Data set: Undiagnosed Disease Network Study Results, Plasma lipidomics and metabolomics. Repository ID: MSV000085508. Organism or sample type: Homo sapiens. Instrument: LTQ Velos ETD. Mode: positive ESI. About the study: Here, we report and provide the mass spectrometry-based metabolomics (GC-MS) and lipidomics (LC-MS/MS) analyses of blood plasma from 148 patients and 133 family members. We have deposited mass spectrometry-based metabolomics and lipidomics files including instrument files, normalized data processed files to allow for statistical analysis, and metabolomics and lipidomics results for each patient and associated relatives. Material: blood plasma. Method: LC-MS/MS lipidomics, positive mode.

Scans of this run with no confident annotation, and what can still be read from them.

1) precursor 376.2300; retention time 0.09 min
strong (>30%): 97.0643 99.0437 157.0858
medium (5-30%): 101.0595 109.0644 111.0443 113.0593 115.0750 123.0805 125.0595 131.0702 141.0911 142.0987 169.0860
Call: Tentative formulas, best first: C16H35NNaO7+, score 0.69; C18H34NO7+, score 0.30. The first would be C16H35NO7 as [M+Na]+. Under C16H35NNaO7+: peaks explained: 169.0860 C9H13O3+, 157.0858 C8H13O3+, 141.0911 C8H13O2+, 131.0702 C6H11O3+, 125.0595 C7H9O2+, 123.0805 C8H11O+, 115.0750 C6H11O2+, 113.0593 C6H9O2+, 111.0443 C6H7O2+, 109.0644 C7H9O+, 101.0595 C5H9O2+, 99.0437 C5H7O2+, 97.0643 C6H9O+.

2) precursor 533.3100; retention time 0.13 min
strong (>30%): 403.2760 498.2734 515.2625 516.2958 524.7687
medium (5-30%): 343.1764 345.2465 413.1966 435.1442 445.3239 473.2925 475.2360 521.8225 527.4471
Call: Best ion formula, uncertain: C30H45O8+. This scan alone may not settle the call. Some main peaks are unassigned, so the spectrum may be mixed.

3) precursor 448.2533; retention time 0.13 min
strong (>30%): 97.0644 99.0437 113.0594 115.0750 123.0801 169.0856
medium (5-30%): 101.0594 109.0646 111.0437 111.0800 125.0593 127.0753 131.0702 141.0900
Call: Best ion formula, uncertain: C21H38NO9+. (p = 0.59).
Annotated peaks: 97.0644 = C6H9O+; 99.0437 = C5H7O2+; 101.0594 = C5H9O2+; 109.0646 = C7H9O+; 111.0437 = C6H7O2+; 111.0800 = C7H11O+; 113.0594 = C6H9O2+; 115.0750 = C6H11O2+; 123.0801 = C8H11O+; 125.0593 = C7H9O2+; 127.0753 = C7H11O2+; 131.0702 = C6H11O3+; 141.0900 = C8H13O2+; 169.0856 = C9H13O3+

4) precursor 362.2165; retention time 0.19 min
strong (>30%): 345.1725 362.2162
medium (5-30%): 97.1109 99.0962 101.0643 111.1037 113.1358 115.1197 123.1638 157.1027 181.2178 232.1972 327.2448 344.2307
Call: Ion formula C17H32NO7+; adduct and structure open. This scan alone may not settle the call. Some main peaks are unassigned, so the spectrum may be mixed.

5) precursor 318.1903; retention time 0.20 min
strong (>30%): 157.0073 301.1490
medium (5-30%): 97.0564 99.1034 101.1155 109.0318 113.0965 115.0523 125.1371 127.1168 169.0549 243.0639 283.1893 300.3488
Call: Ion formula C15H28NO6+; adduct and structure open. This scan alone may not settle the call.

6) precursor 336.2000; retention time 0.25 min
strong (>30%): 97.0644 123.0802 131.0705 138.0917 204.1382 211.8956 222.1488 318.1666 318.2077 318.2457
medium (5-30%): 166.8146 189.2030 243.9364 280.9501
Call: Best ion formula, uncertain: C15H30NO7+. This ion alone may not settle the call. (p = 0.82).
Annotated peaks: 97.0644 = C6H9O+; 123.0802 = C8H11O+; 131.0705 = C6H11O3+; 138.0917 = C8H12NO+ loss of C7H18O6; 204.1382 = C13H18NO+ loss of C2H12O6; 222.1488 = C13H20NO2+ loss of C2H10O5

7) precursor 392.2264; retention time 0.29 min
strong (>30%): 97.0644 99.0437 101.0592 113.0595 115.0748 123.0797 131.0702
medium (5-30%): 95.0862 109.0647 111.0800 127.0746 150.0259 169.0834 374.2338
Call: Best ion formula, uncertain: C18H34NO8+. (p = 0.64).
Annotated peaks: 95.0862 = C7H11+; 97.0644 = C6H9O+; 99.0437 = C5H7O2+; 101.0592 = C5H9O2+; 109.0647 = C7H9O+; 111.0800 = C7H11O+; 113.0595 = C6H9O2+; 115.0748 = C6H11O2+; 123.0797 = C8H11O+; 127.0746 = C7H11O2+; 131.0702 = C6H11O3+

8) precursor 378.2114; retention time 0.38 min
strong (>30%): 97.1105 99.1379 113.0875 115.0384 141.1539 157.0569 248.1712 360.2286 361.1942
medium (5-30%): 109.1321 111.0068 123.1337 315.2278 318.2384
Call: Fragments with one fitting formula: 115.0384 C5H7O3+, 111.0068 C5H3O3+.

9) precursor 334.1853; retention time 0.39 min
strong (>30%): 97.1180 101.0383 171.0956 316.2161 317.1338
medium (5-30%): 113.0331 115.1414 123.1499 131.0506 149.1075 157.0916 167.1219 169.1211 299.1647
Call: Fragments with one fitting formula: 149.1075 C9H13N2+, 101.0383 C8H5+.

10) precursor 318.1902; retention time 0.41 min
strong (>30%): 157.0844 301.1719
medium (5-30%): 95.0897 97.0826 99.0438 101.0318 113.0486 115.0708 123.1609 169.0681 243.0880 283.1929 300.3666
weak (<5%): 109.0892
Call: Ion formula C15H28NO6+; adduct and structure open. This scan alone may not settle the call. Some main peaks are unassigned, so the spectrum may be mixed.

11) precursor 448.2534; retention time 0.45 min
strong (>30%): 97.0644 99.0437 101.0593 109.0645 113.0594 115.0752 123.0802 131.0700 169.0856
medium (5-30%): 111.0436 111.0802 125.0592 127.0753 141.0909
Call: Best ion formula, uncertain: C21H38NO9+. (p = 0.59).
Annotated peaks: 97.0644 = C6H9O+; 99.0437 = C5H7O2+; 101.0593 = C5H9O2+; 109.0645 = C7H9O+; 111.0436 = C6H7O2+; 111.0802 = C7H11O+; 113.0594 = C6H9O2+; 115.0752 = C6H11O2+; 123.0802 = C8H11O+; 125.0592 = C7H9O2+; 127.0753 = C7H11O2+; 131.0700 = C6H11O3+; 141.0909 = C8H13O2+; 169.0856 = C9H13O3+

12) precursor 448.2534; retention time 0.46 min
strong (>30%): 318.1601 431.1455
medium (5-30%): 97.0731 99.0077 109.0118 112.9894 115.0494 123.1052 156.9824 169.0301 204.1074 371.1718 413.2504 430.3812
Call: Fragments with one fitting formula: 115.0494 C4H7N2O2+, 99.0077 C4H3O3+.

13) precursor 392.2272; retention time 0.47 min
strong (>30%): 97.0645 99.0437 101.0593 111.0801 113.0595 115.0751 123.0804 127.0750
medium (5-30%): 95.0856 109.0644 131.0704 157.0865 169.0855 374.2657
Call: Best ion formula, uncertain: C18H34NO8+. (p = 0.64).
Annotated peaks: 95.0856 = C7H11+; 97.0645 = C6H9O+; 99.0437 = C5H7O2+; 101.0593 = C5H9O2+; 109.0644 = C7H9O+; 111.0801 = C7H11O+; 113.0595 = C6H9O2+; 115.0751 = C6H11O2+; 123.0804 = C8H11O+; 127.0750 = C7H11O2+; 131.0704 = C6H11O3+; 157.0865 = C8H13O3+; 169.0855 = C9H13O3+

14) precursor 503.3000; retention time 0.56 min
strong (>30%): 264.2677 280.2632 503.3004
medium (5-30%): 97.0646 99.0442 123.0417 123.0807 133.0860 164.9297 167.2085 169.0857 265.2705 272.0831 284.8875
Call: Best ion formula, uncertain: C29H43O7+. This scan alone may not settle the call.

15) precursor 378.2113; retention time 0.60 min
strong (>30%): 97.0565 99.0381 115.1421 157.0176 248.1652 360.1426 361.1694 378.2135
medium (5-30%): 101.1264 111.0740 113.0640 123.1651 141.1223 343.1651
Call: Best ion formula, uncertain: C17H32NO8+. This scan alone may not settle the call. Some main peaks are unassigned, so the spectrum may be mixed.

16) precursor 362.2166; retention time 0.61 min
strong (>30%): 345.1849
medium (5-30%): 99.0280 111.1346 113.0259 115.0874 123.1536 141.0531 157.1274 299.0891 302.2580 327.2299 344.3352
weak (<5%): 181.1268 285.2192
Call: Ion formula C17H32NO7+; adduct and structure open. This scan alone may not settle the call.

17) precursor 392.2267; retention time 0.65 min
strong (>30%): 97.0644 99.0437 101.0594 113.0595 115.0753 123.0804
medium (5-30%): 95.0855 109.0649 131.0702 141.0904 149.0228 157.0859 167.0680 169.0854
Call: Best ion formula, uncertain: C18H34NO8+. (p = 0.64).
Annotated peaks: 95.0855 = C7H11+; 97.0644 = C6H9O+; 99.0437 = C5H7O2+; 101.0594 = C5H9O2+; 109.0649 = C7H9O+; 113.0595 = C6H9O2+; 115.0753 = C6H11O2+; 123.0804 = C8H11O+; 131.0702 = C6H11O3+; 141.0904 = C8H13O2+; 149.0228 = C8H5O3+; 157.0859 = C8H13O3+; 169.0854 = C9H13O3+

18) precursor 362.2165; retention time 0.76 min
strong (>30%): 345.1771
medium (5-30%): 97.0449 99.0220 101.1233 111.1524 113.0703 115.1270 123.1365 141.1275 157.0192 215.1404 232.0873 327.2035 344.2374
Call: Ion formula C17H32NO7+; adduct and structure open. This scan alone may not settle the call.

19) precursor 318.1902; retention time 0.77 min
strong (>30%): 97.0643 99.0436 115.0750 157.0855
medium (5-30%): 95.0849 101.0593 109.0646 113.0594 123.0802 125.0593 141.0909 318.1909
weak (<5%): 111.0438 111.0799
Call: Ion C15H28NO6+, likely [M+NH4]+ of C15H24O6; structure open. (p = 0.88).
Chance of each structure for C15H24O6 [M+NH4]+: CC=COC1C(C2COC(C)(C)O2)OC2OC(C)(C)OC21, p=11%; other, p=89%
Annotated peaks: 95.0849 = C7H11+; 97.0643 = C6H9O+; 99.0436 = C5H7O2+; 101.0593 = C5H9O2+; 109.0646 = C7H9O+; 111.0438 = C6H7O2+; 111.0799 = C7H11O+; 113.0594 = C6H9O2+; 115.0750 = C6H11O2+; 123.0802 = C8H11O+ loss of C7H17NO5; 125.0593 = C7H9O2+ loss of C8H19NO4; 141.0909 = C8H13O2+ loss of C7H15NO4; 157.0855 = C8H13O3+ loss of C7H15NO3; 318.1909 = C15H28NO6+ (precursor)

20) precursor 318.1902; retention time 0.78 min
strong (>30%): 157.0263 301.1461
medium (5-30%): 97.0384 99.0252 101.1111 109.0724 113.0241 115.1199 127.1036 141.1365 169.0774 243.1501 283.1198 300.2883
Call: Ion formula C15H28NO6+; adduct and structure open. This scan alone may not settle the call. Some main peaks are unassigned, so the spectrum may be mixed.

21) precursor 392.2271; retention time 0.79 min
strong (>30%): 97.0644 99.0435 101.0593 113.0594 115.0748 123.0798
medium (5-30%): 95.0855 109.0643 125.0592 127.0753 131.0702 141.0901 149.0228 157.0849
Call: Best ion formula, uncertain: C18H34NO8+. (p = 0.64).
Annotated peaks: 95.0855 = C7H11+; 97.0644 = C6H9O+; 99.0435 = C5H7O2+; 101.0593 = C5H9O2+; 109.0643 = C7H9O+; 113.0594 = C6H9O2+; 115.0748 = C6H11O2+; 123.0798 = C8H11O+; 125.0592 = C7H9O2+; 127.0753 = C7H11O2+; 131.0702 = C6H11O3+; 141.0901 = C8H13O2+; 149.0228 = C8H5O3+; 157.0849 = C8H13O3+

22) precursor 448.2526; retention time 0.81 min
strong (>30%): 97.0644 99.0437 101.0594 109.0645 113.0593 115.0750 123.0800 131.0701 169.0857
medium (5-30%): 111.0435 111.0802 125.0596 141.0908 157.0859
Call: Best ion formula, uncertain: C21H38NO9+. (p = 0.59).
Annotated peaks: 97.0644 = C6H9O+; 99.0437 = C5H7O2+; 101.0594 = C5H9O2+; 109.0645 = C7H9O+; 111.0435 = C6H7O2+; 111.0802 = C7H11O+; 113.0593 = C6H9O2+; 115.0750 = C6H11O2+; 123.0800 = C8H11O+; 125.0596 = C7H9O2+; 131.0701 = C6H11O3+; 141.0908 = C8H13O2+; 157.0859 = C8H13O3+; 169.0857 = C9H13O3+

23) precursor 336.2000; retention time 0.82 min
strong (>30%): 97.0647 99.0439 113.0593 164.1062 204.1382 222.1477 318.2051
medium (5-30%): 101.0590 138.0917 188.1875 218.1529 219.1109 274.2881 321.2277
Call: Best ion formula, uncertain: C15H30NO7+. This ion alone may not settle the call.

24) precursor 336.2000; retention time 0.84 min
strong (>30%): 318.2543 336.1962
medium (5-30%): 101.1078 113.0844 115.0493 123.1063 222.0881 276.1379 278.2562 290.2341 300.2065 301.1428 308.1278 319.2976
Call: Fragments with one fitting formula: 115.0493 C4H7N2O2+, 101.1078 C5H13N2+.

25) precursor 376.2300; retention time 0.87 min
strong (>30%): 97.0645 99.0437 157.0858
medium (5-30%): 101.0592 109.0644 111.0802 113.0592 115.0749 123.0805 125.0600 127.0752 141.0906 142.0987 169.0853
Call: Tentative formulas, best first: C16H35NNaO7+, score 0.65; C18H34NO7+, score 0.35. The first would be C16H35NO7 as [M+Na]+. Under C16H35NNaO7+: fragments: 169.0853 C9H13O3+, 157.0858 C8H13O3+, 141.0906 C8H13O2+, 127.0752 C7H11O2+, 125.0600 C7H9O2+, 123.0805 C8H11O+, 115.0749 C6H11O2+, 113.0592 C6H9O2+, 111.0802 C7H11O+, 109.0644 C7H9O+, 101.0592 C5H9O2+, 99.0437 C5H7O2+, 97.0645 C6H9O+.

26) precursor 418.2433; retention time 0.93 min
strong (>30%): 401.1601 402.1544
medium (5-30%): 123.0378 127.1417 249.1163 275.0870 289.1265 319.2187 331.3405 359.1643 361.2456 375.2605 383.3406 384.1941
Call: Best ion formula, uncertain: C20H36NO8+. This scan alone may not settle the call. Some main peaks are unassigned, so the spectrum may be mixed.

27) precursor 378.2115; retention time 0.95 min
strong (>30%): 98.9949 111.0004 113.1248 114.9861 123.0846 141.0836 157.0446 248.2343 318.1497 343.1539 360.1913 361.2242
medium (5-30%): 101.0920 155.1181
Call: Fragments with one fitting formula: 155.1181 C8H15N2O+.

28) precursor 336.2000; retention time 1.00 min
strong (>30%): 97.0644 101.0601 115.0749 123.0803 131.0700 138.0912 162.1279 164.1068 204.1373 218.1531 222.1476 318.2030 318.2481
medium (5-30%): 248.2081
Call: Best ion formula, uncertain: C15H30NO7+. This ion alone may not settle the call. (p = 0.85).
Annotated peaks: 97.0644 = C6H9O+; 101.0601 = C5H9O2+; 115.0749 = C6H11O2+; 123.0803 = C8H11O+; 131.0700 = C6H11O3+; 138.0912 = C8H12NO+ loss of C7H18O6; 162.1279 = C11H16N+ loss of C4H14O7; 164.1068 = C10H14NO+ loss of C5H16O6; 204.1373 = C13H18NO+ loss of C2H12O6; 218.1531 = C14H20NO+ loss of CH10O6; 222.1476 = C13H20NO2+ loss of C2H10O5

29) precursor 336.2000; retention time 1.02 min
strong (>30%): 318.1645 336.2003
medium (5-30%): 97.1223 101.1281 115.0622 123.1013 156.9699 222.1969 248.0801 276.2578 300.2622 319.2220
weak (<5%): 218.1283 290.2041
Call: Best ion formula, uncertain: C15H30NO7+. This ion alone may not settle the call.
